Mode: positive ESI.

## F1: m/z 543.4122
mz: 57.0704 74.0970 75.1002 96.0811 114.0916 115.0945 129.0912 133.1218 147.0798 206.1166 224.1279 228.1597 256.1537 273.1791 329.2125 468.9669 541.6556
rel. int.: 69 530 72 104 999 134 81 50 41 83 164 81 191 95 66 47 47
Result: By mass alone: 129.0912 C7H13O2+, 114.0916 C6H12NO+, 96.0811 C6H10N+, 74.0970 C4H12N+, 57.0704 C4H9+. Formula candidates: C28H55N4O6+ (score 0.19, explains 71%). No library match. It comes off at 6.5 min.

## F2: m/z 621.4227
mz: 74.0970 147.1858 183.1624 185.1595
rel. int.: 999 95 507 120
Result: By mass alone: 74.0970 C4H12N+. Formula candidates: C33H57N4O7+ (score 0.11, explains 62%). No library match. It comes off at 6.4 min.

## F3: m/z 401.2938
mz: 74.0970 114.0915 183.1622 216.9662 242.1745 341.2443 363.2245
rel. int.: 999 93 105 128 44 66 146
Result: By mass alone: 114.0915 C6H12NO+, 74.0970 C4H12N+. No formula scored well. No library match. It comes off at 6.4 min.

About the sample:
Source given for the study: environmental samples
Instrument: Q Exactive
Study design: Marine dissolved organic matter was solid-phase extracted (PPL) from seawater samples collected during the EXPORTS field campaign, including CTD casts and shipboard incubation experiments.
Setting: CTD cast seawater
Material: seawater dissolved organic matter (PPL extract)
Method: LC-MS/MS positive mode, Q Exactive
Study: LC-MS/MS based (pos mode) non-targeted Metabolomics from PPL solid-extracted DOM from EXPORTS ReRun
Tags: dom, EXPORTS, Marine Metabolomics
MassIVE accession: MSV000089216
